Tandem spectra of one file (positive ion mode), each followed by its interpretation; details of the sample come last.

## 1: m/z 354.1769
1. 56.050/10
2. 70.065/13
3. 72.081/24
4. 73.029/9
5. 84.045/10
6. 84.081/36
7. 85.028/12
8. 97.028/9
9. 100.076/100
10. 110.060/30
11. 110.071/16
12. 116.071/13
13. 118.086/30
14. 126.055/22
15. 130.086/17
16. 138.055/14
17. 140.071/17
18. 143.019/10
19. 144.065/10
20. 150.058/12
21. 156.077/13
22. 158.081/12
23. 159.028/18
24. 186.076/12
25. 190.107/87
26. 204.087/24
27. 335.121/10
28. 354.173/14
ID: Fragments with one fitting formula: 158.081 C7H12NO3+, 144.065 C6H10NO3+, 118.086 C5H12NO2+, 116.071 C5H10NO2+, 85.028 C4H5O2+, 84.081 C5H10N+, 84.045 C4H6NO+, 73.029 C3H5O2+, 72.081 C4H10N+, 70.065 C4H8N+, 56.050 C3H6N+. Formula candidates: C14H28NO9+ (score 0.13, explains 88%). RT 20 s.

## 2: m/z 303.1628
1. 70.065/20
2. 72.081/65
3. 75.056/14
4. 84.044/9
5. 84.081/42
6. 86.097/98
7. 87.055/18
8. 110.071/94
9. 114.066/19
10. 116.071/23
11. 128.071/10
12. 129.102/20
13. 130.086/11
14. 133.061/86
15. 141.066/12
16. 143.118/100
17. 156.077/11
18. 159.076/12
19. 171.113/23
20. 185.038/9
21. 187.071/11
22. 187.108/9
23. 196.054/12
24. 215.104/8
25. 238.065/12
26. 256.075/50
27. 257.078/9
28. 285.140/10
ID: Fragments with one fitting formula: 116.071 C5H10NO2+, 87.055 C3H7N2O+, 86.097 C5H12N+, 84.081 C5H10N+, 84.044 C4H6NO+, 75.056 C2H7N2O+, 72.081 C4H10N+, 70.065 C4H8N+. RT 25 s.

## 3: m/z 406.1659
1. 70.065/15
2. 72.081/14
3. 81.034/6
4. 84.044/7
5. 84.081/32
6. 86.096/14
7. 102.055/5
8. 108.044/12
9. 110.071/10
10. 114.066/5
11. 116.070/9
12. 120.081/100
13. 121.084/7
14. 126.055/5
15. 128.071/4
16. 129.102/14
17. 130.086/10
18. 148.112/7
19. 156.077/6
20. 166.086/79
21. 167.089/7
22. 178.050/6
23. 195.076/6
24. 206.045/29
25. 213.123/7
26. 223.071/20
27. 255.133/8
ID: Fragments with one fitting formula: 148.112 C10H14N+, 120.081 C8H10N+, 116.070 C5H10NO2+, 102.055 C4H8NO2+, 86.096 C5H12N+, 84.081 C5H10N+, 84.044 C4H6NO+, 72.081 C4H10N+, 70.065 C4H8N+. RT 30 s.

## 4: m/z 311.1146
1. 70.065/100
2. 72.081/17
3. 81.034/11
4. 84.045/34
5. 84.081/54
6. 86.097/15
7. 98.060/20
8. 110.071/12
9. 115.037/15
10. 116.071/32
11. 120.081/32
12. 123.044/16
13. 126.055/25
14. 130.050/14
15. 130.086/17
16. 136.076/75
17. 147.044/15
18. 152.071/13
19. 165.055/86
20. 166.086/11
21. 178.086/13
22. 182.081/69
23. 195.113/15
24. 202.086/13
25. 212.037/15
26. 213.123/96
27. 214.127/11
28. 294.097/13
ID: Fragments with one fitting formula: 130.050 C5H8NO3+, 120.081 C8H10N+, 116.071 C5H10NO2+, 86.097 C5H12N+, 84.081 C5H10N+, 84.045 C4H6NO+, 72.081 C4H10N+, 70.065 C4H8N+. Formula candidates: C15H20ClN2O3+ (score 0.08, explains 97%). RT 32 s.

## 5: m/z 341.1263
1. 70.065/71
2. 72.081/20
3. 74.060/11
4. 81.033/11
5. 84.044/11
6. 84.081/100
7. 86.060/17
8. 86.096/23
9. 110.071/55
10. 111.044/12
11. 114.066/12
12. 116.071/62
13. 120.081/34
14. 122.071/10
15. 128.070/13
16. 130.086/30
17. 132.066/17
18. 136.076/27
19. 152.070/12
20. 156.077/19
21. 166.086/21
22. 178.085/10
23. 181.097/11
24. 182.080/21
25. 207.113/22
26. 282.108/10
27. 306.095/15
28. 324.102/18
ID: Fragments with one fitting formula: 136.076 C8H10NO+, 132.066 C5H10NO3+, 122.071 C6H8N3+, 120.081 C8H10N+, 116.071 C5H10NO2+, 114.066 C4H8N3O+, 86.096 C5H12N+, 86.060 C4H8NO+, 84.081 C5H10N+, 84.044 C4H6NO+, 74.060 C3H8NO+, 72.081 C4H10N+, 70.065 C4H8N+. Formula candidates: C14H21N4O4S+ (score 0.33, explains 96%). RT 33 s.

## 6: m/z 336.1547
1. 70.065/57 C4H8N+
2. 72.081/56 C4H10N+
3. 84.045/27 C4H6NO+
4. 84.081/100 C5H10N+
5. 86.060/27 C4H8NO+
6. 86.096/66 C5H12N+
7. 101.071/12 C4H9N2O+
8. 107.049/9 C7H7O+
9. 110.071/9 C5H8N3+
10. 116.071/26 C5H10NO2+
11. 120.081/45 C8H10N+
12. 122.060/9 C7H8NO+
13. 124.039/10 C6H6NO2+
14. 128.071/9 C6H10NO2+
15. 129.102/11 C6H13N2O+
16. 130.086/27 C6H12NO2+
17. 132.066/33 C5H10NO3+
18. 136.076/15 C8H10NO+
19. 137.060/14 C8H9O2+ (loss of C8H13N3O3)
20. 146.061/11 C9H8NO+ (loss of C7H14N2O4)
21. 164.070/11 C9H10NO2+ (loss of C7H12N2O3)
22. 177.103/15 C10H13N2O+ (loss of C6H9NO4)
23. 188.071/12 C11H10NO2+ (loss of C5H12N2O3)
24. 205.096/11 C11H13N2O2+ (loss of C5H9NO3)
25. 232.108/85 C12H14N3O2+ (loss of C4H8O3)
26. 276.127/10
27. 278.112/9 C13H16N3O4+ (loss of C3H6O)
28. 319.126/15
ID: Best ion formula, uncertain: C16H22N3O5+. This ion alone may not settle the call. Confidence 0.62. RT 43 s.

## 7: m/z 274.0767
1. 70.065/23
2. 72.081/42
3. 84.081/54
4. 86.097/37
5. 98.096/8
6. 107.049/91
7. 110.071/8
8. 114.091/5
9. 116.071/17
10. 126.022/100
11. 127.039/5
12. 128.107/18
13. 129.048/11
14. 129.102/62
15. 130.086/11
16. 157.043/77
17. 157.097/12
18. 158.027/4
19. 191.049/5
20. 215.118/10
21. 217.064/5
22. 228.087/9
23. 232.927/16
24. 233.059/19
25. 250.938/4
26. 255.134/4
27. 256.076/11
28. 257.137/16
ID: Fragments with one fitting formula: 72.081 C4H10N+, 70.065 C4H8N+. Formula candidates: C11H17ClN3OS+ (score 0.11, explains 69%). RT 44 s.

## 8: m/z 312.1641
1. 56.050/7
2. 60.045/11
3. 67.054/6 C5H7+
4. 70.065/37
5. 72.081/9
6. 84.081/100
7. 85.065/8 C5H9O+
8. 85.084/6
9. 86.096/32
10. 104.053/13
11. 110.097/9
12. 116.071/12
13. 120.081/7
14. 126.091/21
15. 128.107/9
16. 130.086/50
17. 136.076/9
18. 140.071/93
19. 141.074/9
20. 154.086/16 C8H12NO2+ (loss of C4H14O6)
21. 169.134/9
22. 172.096/8
23. 208.097/7 C11H14NO3+ (loss of CH12O5)
24. 213.123/10
25. 267.170/6
26. 268.166/9
27. 269.150/16
28. 312.162/86 C12H26NO8+ (precursor)
ID: Best ion formula, uncertain: C12H26NO8+. The call may need more than this one scan. Confidence 0.66. RT 55 s.

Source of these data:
Organism or sample type: Mus musculus
Instrument: Q Exactive
Study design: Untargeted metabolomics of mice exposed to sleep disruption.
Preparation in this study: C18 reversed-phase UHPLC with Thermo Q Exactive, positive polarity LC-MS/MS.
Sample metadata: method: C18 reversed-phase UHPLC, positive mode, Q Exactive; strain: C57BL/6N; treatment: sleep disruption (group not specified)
Title: ONR MouseStudy
MassIVE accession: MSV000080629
